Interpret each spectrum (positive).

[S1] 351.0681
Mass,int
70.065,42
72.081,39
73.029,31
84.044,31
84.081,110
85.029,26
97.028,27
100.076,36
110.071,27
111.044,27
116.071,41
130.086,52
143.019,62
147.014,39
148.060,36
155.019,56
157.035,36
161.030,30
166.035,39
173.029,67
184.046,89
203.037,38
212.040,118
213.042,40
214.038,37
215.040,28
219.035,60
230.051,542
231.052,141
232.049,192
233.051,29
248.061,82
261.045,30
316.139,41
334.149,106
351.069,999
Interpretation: Small ions: 116.071 C5H10NO2+, 100.076 C5H10NO+, 84.081 C5H10N+, 84.044 C4H6NO+, 73.029 C3H5O2+, 72.081 C4H10N+, 70.065 C4H8N+. Possible markers: 84.081 (lysine or pipecolate immonium). No formula scored well. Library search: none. Elutes at 17 s.

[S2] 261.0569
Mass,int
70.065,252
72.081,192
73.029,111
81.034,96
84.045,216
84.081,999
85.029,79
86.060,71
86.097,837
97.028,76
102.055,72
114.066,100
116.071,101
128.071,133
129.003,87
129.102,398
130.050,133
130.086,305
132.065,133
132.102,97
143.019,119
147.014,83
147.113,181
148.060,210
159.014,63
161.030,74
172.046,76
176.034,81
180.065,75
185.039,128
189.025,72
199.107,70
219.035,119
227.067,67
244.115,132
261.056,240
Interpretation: Small ions: 85.029 C4H5O2+, 73.029 C3H5O2+. No formula scored well. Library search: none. Elutes at 18 s.

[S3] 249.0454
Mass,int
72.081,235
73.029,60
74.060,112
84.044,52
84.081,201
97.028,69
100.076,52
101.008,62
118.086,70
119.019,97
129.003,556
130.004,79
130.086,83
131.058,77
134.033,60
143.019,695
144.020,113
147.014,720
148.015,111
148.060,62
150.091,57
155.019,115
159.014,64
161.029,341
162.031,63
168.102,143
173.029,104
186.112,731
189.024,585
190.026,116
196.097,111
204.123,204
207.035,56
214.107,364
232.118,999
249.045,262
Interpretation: Mass differences fit C2H4O2 to 189.024. No formula scored well. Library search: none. Elutes at 18 s.

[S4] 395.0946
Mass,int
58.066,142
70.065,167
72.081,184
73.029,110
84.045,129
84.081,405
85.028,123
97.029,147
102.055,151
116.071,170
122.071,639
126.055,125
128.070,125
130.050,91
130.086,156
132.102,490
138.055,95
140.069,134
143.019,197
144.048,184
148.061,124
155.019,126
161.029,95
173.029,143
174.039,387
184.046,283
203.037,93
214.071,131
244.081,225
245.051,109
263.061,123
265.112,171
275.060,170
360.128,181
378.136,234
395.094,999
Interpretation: Small ions: 130.086 C6H12NO2+, 130.050 C5H8NO3+, 116.071 C5H10NO2+, 102.055 C4H8NO2+, 97.029 C5H5O2+, 85.028 C4H5O2+, 84.081 C5H10N+, 84.045 C4H6NO+, 73.029 C3H5O2+, 72.081 C4H10N+, 70.065 C4H8N+, 58.066 C3H8N+. Possible markers: 84.081 (lysine or pipecolate immonium), 84.045 (glutamate or glutamine fragment), 70.065 (proline immonium). No formula scored well. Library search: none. Elutes at 18 s.

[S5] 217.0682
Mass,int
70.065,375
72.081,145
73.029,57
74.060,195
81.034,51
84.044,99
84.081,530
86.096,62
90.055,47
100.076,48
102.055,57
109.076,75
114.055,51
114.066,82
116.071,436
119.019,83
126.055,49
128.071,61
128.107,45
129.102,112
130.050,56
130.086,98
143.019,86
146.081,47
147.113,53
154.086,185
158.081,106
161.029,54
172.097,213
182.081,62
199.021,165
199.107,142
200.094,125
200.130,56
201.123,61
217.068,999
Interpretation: Small ions: 114.055 C5H8NO2+, 109.076 C6H9N2+, 84.044 C4H6NO+, 81.034 C5H5O+, 74.060 C3H8NO+, 73.029 C3H5O2+, 70.065 C4H8N+. Possible markers: 84.044 (glutamate or glutamine fragment), 70.065 (proline immonium). No formula scored well. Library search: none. Elutes at 18 s.

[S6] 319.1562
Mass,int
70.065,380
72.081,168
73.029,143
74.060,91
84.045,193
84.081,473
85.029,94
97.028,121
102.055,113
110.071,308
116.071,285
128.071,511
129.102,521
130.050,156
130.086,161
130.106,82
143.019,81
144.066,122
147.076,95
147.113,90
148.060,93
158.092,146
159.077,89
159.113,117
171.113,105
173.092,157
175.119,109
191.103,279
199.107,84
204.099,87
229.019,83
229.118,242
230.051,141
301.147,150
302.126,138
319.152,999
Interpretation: Mass differences fit H2O to 301.147. Small ions: 158.092 C6H12N3O2+, 116.071 C5H10NO2+, 102.055 C4H8NO2+, 85.029 C4H5O2+, 84.081 C5H10N+, 84.045 C4H6NO+, 74.060 C3H8NO+, 73.029 C3H5O2+, 72.081 C4H10N+, 70.065 C4H8N+. Possible markers: 84.081 (lysine or pipecolate immonium), 84.045 (glutamate or glutamine fragment), 70.065 (proline immonium). No formula scored well. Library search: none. Elutes at 19 s.

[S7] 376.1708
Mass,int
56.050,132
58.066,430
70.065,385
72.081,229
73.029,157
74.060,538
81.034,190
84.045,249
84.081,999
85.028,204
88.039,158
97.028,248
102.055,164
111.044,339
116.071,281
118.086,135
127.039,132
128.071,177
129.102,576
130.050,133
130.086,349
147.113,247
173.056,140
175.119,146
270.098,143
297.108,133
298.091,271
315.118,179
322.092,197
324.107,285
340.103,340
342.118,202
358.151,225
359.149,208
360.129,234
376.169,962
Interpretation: Tentatively Leu-Asp-Glu, CC(C)CC(N)C(=O)NC(CC(=O)O)C(=O)NC(CCC(=O)O)C(=O)O or a related isomer (C15H25N3O8, [M+H]+). This scan alone may not settle the call. Elutes at 20 s.
Annotated peaks: m/z 376.169 C15H26N3O8+ (precursor); m/z 315.118 C13H19N2O7+ loss of C2H7NO; m/z 298.091 C13H16NO7+ loss of C2H10N2O; m/z 297.108 C13H17N2O6+ loss of C2H9NO2; m/z 270.098 C12H16NO6+; m/z 173.056 C6H9N2O4+; m/z 147.113 C6H15N2O2+; m/z 130.086 C6H12NO2+; m/z 130.050 C5H8NO3+; m/z 129.102 C6H13N2O+; m/z 128.071 C6H10NO2+; m/z 127.039 C6H7O3+; m/z 118.086 C5H12NO2+; m/z 116.071 C5H10NO2+; m/z 111.044 C6H7O2+; m/z 102.055 C4H8NO2+; m/z 97.028 C5H5O2+; m/z 88.039 C3H6NO2+; m/z 85.028 C4H5O2+; m/z 84.081 C5H10N+; m/z 84.045 C4H6NO+; m/z 81.034 C5H5O+; m/z 74.060 C3H8NO+; m/z 73.029 C3H5O2+; m/z 72.081 C4H10N+; m/z 70.065 C4H8N+; m/z 58.066 C3H8N+; m/z 56.050 C3H6N+
Structure candidates for C15H25N3O8 [M+H]+, most likely first: Leu-Asp-Glu, CC(C)CC(N)C(=O)NC(CC(=O)O)C(=O)NC(CCC(=O)O)C(=O)O 0.07; Leu-Glu-Asp, CC(C)CC(N)C(=O)NC(CCC(=O)O)C(=O)NC(CC(=O)O)C(=O)O 0.06; other 0.87

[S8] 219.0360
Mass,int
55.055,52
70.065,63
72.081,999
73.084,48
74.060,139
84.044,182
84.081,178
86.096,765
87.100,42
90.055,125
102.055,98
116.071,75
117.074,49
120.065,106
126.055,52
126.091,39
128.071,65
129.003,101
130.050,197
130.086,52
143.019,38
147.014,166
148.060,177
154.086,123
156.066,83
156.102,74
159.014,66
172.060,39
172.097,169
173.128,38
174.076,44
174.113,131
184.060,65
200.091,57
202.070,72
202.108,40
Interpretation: Small ions: 84.044 C4H6NO+. Possible markers: 84.044 (glutamate or glutamine fragment). No formula scored well. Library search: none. Elutes at 21 s.

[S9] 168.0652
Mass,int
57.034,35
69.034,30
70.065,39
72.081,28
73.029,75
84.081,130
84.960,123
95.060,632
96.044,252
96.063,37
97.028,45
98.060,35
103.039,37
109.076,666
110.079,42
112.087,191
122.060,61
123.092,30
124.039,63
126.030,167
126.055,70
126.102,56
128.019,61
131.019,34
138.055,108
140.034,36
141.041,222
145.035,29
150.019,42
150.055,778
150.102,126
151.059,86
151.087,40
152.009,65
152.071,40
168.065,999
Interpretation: Composition C8H10NO3+; not identified further. May be an in-source fragment. Elutes at 21 s.

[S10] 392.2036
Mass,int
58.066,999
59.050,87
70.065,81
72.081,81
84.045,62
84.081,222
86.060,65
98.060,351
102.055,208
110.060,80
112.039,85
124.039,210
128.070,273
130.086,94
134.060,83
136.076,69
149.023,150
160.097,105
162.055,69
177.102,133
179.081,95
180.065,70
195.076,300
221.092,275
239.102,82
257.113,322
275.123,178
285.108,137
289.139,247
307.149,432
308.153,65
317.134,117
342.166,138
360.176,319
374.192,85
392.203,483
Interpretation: Mass differences fit CH4O to 360.176. Small ions: 112.039 C5H6NO2+, 102.055 C4H8NO2+, 86.060 C4H8NO+, 84.081 C5H10N+, 84.045 C4H6NO+, 72.081 C4H10N+, 70.065 C4H8N+, 59.050 C3H7O+, 58.066 C3H8N+. Possible markers: 84.081 (lysine or pipecolate immonium). Tentative formulas, best first: C16H30N3O8+ (91% of fragment height). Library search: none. Elutes at 21 s.

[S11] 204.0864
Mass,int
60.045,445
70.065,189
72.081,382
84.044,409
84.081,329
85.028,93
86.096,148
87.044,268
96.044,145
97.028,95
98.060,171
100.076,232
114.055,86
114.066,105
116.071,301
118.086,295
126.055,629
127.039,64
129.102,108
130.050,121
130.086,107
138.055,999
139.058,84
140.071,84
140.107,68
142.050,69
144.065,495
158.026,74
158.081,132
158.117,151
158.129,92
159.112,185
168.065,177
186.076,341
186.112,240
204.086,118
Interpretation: [M+H-H2O]+ of C8H15NO6; probably N-acetylglucosamine, CC(=O)NC1C(O)OC(CO)C(O)C1O or a near isomer. Elutes at 21 s.
Annotated peaks: m/z 204.086 C8H14NO5+ (precursor); m/z 186.076 C8H12NO4+ loss of H2O; m/z 168.065 C8H10NO3+ loss of 2 H2O; m/z 158.081 C7H12NO3+ loss of CH2O2; m/z 144.065 C6H10NO3+ loss of C2H4O2; m/z 142.050 C6H8NO3+ loss of C2H6O2; m/z 140.071 C7H10NO2+ loss of CH2O2 + H2O; m/z 138.055 C7H8NO2+ loss of CH6O3; m/z 130.086 C6H12NO2+ loss of C2H2O3; m/z 130.050 C5H8NO3+ loss of C3H6O2; m/z 127.039 C6H7O3+ loss of C2H7NO2; m/z 126.055 C6H8NO2+ loss of C2H6O3; m/z 118.086 C5H12NO2+ loss of C3H2O3; m/z 116.071 C5H10NO2+ loss of C3H4O3; m/z 114.055 C5H8NO2+ loss of C3H6O3; m/z 100.076 C5H10NO+; m/z 98.060 C5H8NO+; m/z 97.028 C5H5O2+; m/z 96.044 C5H6NO+; m/z 87.044 C4H7O2+; m/z 86.096 C5H12N+; m/z 85.028 C4H5O2+; m/z 84.081 C5H10N+; m/z 84.044 C4H6NO+; m/z 72.081 C4H10N+; m/z 70.065 C4H8N+; m/z 60.045 C2H6NO+
Structure candidates for C8H15NO6 [M+H-H2O]+, most likely first: N-acetylglucosamine, CC(=O)NC1C(O)OC(CO)C(O)C1O 0.43; N-Acetyl-D-Mannosamine, CC(=O)NC(C=O)C(O)C(O)C(O)CO 0.05; CC(=O)NC1C(O)C(O)OC(CO)C1O 0.04; other 0.48

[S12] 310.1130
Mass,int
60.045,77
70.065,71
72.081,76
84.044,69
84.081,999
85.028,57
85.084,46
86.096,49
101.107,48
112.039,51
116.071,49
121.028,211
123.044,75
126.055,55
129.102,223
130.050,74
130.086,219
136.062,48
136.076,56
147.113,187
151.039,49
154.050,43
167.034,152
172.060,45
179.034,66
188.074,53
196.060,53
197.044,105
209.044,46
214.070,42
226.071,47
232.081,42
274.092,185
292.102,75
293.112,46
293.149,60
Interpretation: Tentatively N-acetylneuraminate, CC(=O)NC1C(O)CC(O)(C(=O)O)OC1C(O)C(O)CO or a related isomer (C11H19NO9, [M+H]+). Elutes at 21 s.
Annotated peaks: m/z 292.102 C11H18NO8+ loss of H2O; m/z 274.092 C11H16NO7+ loss of 2 H2O; m/z 232.081 C9H14NO6+ loss of C2H6O3; m/z 226.071 C10H12NO5+ loss of CH8O4; m/z 214.070 C9H12NO5+ loss of C2H8O4; m/z 209.044 C10H9O5+; m/z 197.044 C9H9O5+; m/z 196.060 C9H10NO4+; m/z 179.034 C9H7O4+; m/z 172.060 C7H10NO4+; m/z 167.034 C8H7O4+; m/z 154.050 C7H8NO3+; m/z 151.039 C8H7O3+; m/z 136.076 C8H10NO+; m/z 130.086 C6H12NO2+; m/z 130.050 C5H8NO3+; m/z 126.055 C6H8NO2+; m/z 123.044 C7H7O2+; m/z 121.028 C7H5O2+; m/z 116.071 C5H10NO2+; m/z 112.039 C5H6NO2+; m/z 86.096 C5H12N+; m/z 85.028 C4H5O2+; m/z 84.081 C5H10N+; m/z 84.044 C4H6NO+; m/z 72.081 C4H10N+; m/z 70.065 C4H8N+; m/z 60.045 C2H6NO+
Structure candidates for C11H19NO9 [M+H]+, most likely first: N-acetylneuraminate, CC(=O)NC1C(O)CC(O)(C(=O)O)OC1C(O)C(O)CO 0.18; Aceneuramic acid, CC(=O)NC(C(O)CC(=O)C(=O)O)C(O)C(O)C(O)CO 0.16; CC(=O)NC1C(C(=O)O)OC(C(O)C(O)CO)C(O)C1O 0.06; CC(=O)NC(C(O)C(O)CO)C1OC(O)(C(=O)O)CC1O 0.04; CC(=O)NC1C(O)CC2(OC1C(O)C(O)CO)OC2(O)O 0.04; other 0.52

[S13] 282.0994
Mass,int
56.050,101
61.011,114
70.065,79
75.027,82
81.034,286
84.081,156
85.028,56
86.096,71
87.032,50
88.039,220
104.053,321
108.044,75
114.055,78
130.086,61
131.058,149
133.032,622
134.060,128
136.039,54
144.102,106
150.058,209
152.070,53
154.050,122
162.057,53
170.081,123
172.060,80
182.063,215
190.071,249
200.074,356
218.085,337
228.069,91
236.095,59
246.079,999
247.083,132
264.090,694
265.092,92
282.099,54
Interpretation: Ion C10H20NO6S+, likely [M+H]+ of C10H19NO6S; structure open. Elutes at 23 s.
Annotated peaks: m/z 282.099 C10H20NO6S+ (precursor); m/z 264.090 C10H18NO5S+ loss of H2O; m/z 246.079 C10H16NO4S+ loss of 2 H2O; m/z 236.095 C9H18NO4S+ loss of CH2O2; m/z 228.069 C10H14NO3S+ loss of 3 H2O; m/z 218.085 C9H16NO3S+ loss of CH2O2 + H2O; m/z 200.074 C9H14NO2S+ loss of CH6O4; m/z 190.071 C7H12NO5+ loss of C3H8OS; m/z 182.063 C9H12NOS+; m/z 172.060 C7H10NO4+; m/z 170.081 C8H12NO3+; m/z 154.050 C7H8NO3+; m/z 152.070 C8H10NO2+; m/z 150.058 C5H12NO2S+; m/z 144.102 C7H14NO2+; m/z 136.039 C7H6NO2+; m/z 134.060 C8H8NO+; m/z 133.032 C5H9O2S+; m/z 130.086 C6H12NO2+; m/z 114.055 C5H8NO2+; m/z 108.044 C6H6NO+; m/z 104.053 C4H10NS+; m/z 88.039 C3H6NO2+; m/z 86.096 C5H12N+; m/z 85.028 C4H5O2+; m/z 84.081 C5H10N+; m/z 81.034 C5H5O+; m/z 75.027 C3H7S+; m/z 70.065 C4H8N+; m/z 61.011 C2H5S+; m/z 56.050 C3H6N+
Structure candidates for C10H19NO6S [M+H]+, most likely first: CSCCC(NCC(=O)C(O)C(O)CO)C(=O)O 0.12; other 0.88

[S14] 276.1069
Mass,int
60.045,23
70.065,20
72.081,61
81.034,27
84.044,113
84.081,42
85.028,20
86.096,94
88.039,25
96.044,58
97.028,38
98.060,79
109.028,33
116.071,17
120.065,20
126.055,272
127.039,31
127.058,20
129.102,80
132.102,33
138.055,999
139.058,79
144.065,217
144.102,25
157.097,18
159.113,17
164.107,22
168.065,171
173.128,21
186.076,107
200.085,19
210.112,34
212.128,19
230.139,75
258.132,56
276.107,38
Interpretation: [M+H-H2O]+ of C11H19NO8, probably N-Acetylmuramic Acid, CC(=O)NC1C(O)OC(CO)C(O)C1OC(C)C(=O)O. Elutes at 23 s.
Annotated peaks: m/z 276.107 C11H18NO7+ (precursor); m/z 186.076 C8H12NO4+ loss of C3H6O3; m/z 168.065 C8H10NO3+; m/z 144.065 C6H10NO3+; m/z 138.055 C7H8NO2+; m/z 126.055 C6H8NO2+; m/z 98.060 C5H8NO+; m/z 96.044 C5H6NO+; m/z 86.096 C5H12N+; m/z 84.081 C5H10N+; m/z 84.044 C4H6NO+; m/z 72.081 C4H10N+
Structure candidates, most likely first: N-Acetylmuramic Acid, CC(=O)NC1C(O)OC(CO)C(O)C1OC(C)C(=O)O as [M+H-H2O]+ 0.74; CC(O)=NC1C2OCC(O2)C(O)C1OC(C)C(=O)O as [M+H]+ 0.13; other 0.13

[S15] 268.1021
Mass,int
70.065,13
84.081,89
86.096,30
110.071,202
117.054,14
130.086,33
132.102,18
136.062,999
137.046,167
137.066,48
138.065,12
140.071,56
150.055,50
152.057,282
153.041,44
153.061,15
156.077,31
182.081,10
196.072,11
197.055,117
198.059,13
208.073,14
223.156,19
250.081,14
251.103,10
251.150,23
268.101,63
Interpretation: Ion C10H14N5O4+, likely [M+H]+ of C10H13N5O4; structure open. This scan alone may not settle the call. Elutes at 24 s.
Annotated peaks: m/z 268.101 C10H14N5O4+ (precursor); m/z 197.055 C8H9N2O4+ loss of C2H5N3; m/z 153.041 C5H5N4O2+; m/z 152.057 C5H6N5O+; m/z 150.055 C8H8NO2+; m/z 140.071 C7H10NO2+; m/z 137.046 C5H5N4O+; m/z 136.062 C5H6N5+; m/z 110.071 C5H8N3+; m/z 84.081 C5H10N+
Structure candidates for C10H13N5O4 [M+H]+, most likely first: 2'-Deoxyguanosine, N=c1nc(O)c2ncn(C3CC(O)C(CO)O3)c2[nH]1 0.16; Nc1nc(=O)c2ncn(C3OC(CO)CC3O)c2[nH]1 0.07; O=c1[nH]c(NC2CC(O)C(CO)O2)nc2nc[nH]c12 0.05; Oxetanocin G, N=c1nc(O)c2ncn(C3OC(CO)C3CO)c2[nH]1 0.03; other 0.69

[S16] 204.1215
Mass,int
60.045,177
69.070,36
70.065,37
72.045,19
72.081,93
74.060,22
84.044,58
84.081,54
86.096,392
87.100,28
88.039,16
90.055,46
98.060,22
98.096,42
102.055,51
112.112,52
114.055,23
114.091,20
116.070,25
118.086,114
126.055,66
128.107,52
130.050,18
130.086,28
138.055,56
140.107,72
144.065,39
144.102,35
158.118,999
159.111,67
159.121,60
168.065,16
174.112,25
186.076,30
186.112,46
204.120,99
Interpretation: Composition C9H18NO4+; not identified further. Class: Carboxylic acids and derivatives. This scan alone may not settle the call. Elutes at 24 s.
Annotated peaks: m/z 186.112 C9H16NO3+ loss of H2O; m/z 158.118 C8H16NO2+ loss of CH2O2; m/z 140.107 C8H14NO+ loss of CH2O2 + H2O; m/z 138.055 C7H8NO2+ loss of C2H10O2; m/z 128.107 C7H14NO+ loss of C2H4O3; m/z 126.055 C6H8NO2+ loss of C3H10O2; m/z 118.086 C5H12NO2+ loss of C4H6O2; m/z 112.112 C7H14N+ loss of C2H4O4; m/z 102.055 C4H8NO2+; m/z 98.096 C6H12N+; m/z 90.055 C3H8NO2+; m/z 86.096 C5H12N+; m/z 84.081 C5H10N+; m/z 84.044 C4H6NO+; m/z 72.081 C4H10N+; m/z 60.045 C2H6NO+

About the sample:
Organism or sample type: Mus musculus
Instrument: Q Exactive
Preparation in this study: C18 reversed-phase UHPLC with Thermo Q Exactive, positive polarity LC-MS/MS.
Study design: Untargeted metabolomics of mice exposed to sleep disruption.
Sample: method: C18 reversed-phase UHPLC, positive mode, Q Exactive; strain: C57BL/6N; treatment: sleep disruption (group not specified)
Title: ONR MouseStudy
Tags: Sleep disruption
